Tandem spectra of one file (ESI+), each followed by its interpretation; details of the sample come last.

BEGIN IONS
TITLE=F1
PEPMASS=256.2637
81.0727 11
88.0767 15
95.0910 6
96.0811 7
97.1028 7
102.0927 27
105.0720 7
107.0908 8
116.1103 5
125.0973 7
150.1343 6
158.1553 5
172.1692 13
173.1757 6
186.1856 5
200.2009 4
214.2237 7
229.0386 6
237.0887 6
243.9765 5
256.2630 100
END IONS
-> Tentative composition C16H34NO+. This scan alone may not settle the call. Elutes at 423 s.

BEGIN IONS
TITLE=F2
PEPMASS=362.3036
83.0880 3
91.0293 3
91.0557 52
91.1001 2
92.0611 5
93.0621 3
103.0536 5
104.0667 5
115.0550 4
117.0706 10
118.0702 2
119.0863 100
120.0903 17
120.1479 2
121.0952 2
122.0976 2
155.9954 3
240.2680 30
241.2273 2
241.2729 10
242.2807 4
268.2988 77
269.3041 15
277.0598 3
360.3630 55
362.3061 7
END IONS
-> Tentative composition C23H40NO2+. Elutes at 424 s.

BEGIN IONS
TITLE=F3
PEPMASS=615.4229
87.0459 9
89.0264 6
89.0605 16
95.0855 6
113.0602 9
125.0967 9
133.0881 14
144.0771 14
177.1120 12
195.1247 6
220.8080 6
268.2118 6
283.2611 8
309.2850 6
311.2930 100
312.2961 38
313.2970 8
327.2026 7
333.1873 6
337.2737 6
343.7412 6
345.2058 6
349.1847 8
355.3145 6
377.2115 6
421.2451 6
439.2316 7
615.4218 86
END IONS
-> By mass alone: 125.0967 C8H13O+, 113.0602 C6H9O2+, 95.0855 C7H11+, 89.0605 C4H9O2+. Often a marker: 89.0605 (polyethylene glycol unit); isomers are possible. No formula scored well. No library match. Elutes at 427 s.

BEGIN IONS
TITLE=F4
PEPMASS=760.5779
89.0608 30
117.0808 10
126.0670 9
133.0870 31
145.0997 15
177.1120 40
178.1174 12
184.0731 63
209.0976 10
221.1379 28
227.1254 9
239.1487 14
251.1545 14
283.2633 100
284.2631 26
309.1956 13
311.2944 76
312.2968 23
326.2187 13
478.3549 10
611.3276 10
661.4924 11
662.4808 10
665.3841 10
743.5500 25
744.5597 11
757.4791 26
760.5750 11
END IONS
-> Losses from the precursor: NH3 to 743.5500. By mass alone: 133.0870 C6H13O3+, 89.0608 C4H9O2+. Often a marker: 133.0870 (polyethylene glycol unit), 89.0608 (polyethylene glycol unit); isomers are possible. No formula scored well. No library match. Elutes at 428 s.

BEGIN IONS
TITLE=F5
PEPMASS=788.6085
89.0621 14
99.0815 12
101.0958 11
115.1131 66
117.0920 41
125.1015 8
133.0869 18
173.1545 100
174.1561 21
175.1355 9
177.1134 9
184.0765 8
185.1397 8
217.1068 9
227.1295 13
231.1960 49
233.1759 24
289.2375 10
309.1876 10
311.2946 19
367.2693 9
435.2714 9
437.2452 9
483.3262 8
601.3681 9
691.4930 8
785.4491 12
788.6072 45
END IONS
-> Tentative composition C40H86NO13+. Elutes at 431 s.
Fragment ions: 788.6072 = C40H86NO13+ (precursor) | 367.2693 = C18H39O7+ | 311.2946 = C20H39O2+ | 289.2375 = C16H33O4+ | 233.1759 = C12H25O4+ | 231.1960 = C13H27O3+ | 227.1295 = C15H17NO+• | 217.1068 = C10H17O5+ | 184.0765 = C12H10NO+ | 173.1545 = C10H21O2+ | 133.0869 = C6H13O3+ | 117.0920 = C6H13O2+ | 101.0958 = C6H13O+ | 99.0815 = C6H11O+
Possible structures for C40H82O13 [M+NH4]+ (probability): CCCCOCC(C)OCC(C)OCC(C)OCC(C)OCC(C)OCC(C)OCC(C)OCC(C)OCC(C)OCC(C)OCC(C)OCC(C)O (0.07) | CCCCCCCCCCCCCCCCOCCOCCOCCOCCOCCOCCOCCOCCOCCOCCOCCOCCO (0.07) | CCCCOCCCOCCCOCCCOCCCOCCCOCCCOCCCOCCCOCCCOCCCOCCCOCCCO (0.04) | other (0.82)

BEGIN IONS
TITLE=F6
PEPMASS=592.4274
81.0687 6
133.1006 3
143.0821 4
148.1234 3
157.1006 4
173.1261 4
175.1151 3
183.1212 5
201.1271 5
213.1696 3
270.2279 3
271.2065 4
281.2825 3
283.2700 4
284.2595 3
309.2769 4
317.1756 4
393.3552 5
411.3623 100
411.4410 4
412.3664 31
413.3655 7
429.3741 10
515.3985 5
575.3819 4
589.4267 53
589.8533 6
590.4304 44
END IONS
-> Tentative composition C35H59O7+. The selected precursor is its M+1 isotope peak. Elutes at 433 s.

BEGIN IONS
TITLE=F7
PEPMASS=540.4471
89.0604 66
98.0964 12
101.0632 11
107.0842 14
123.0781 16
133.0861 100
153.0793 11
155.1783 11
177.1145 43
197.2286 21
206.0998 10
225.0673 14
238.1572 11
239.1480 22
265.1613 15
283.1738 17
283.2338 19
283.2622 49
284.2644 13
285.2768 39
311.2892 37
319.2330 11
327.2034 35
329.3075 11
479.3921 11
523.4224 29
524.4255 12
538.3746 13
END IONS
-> Tentative composition C28H62NO8+. Elutes at 434 s.
Fragment ions: 523.4224 = C28H59O8+ (loss of NH3) | 479.3921 = C26H55O7+ (loss of C2H7NO) | 327.2034 = C14H31O8+ | 283.2622 = C18H35O2+ | 283.1738 = C12H27O7+ | 239.1480 = C10H23O6+ | 238.1572 = C14H22O3+• | 153.0793 = C8H11NO2+•

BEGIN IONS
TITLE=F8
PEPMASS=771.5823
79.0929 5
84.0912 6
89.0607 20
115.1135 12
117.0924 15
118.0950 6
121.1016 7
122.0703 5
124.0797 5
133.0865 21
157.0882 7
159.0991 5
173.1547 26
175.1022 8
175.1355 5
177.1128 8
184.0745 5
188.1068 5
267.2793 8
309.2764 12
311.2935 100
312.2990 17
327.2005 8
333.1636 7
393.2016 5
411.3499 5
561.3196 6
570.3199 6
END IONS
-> Tentative composition C40H83O13+. Elutes at 434 s.
Fragment ions: 327.2005 = C14H31O8+ | 311.2935 = C20H39O2+ | 177.1128 = C8H17O4+ | 173.1547 = C10H21O2+ | 133.0865 = C6H13O3+ | 121.1016 = C9H13+ | 89.0607 = C4H9O2+
Possible structures for C40H82O13 [M+H]+ (probability): CCCCCCCCCCCCCCCCOCCOCCOCCOCCOCCOCCOCCOCCOCCOCCOCCOCCO (0.22) | CCCCOCCCOCCCOCCCOCCCOCCCOCCCOCCCOCCCOCCCOCCCOCCCOCCCO (0.05) | other (0.73)

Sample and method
Sample origin: Homo sapiens
Instrument: maXis
This injection: treatment: immunosuppressant therapy after organ transplant; extract: methanol 100%; side: Right; clinical group: transplant recipients, chronic illness; method: reverse phase C18, ESI positive, maXis Impact HD; material: hand skin swab; time: lab visit
Study: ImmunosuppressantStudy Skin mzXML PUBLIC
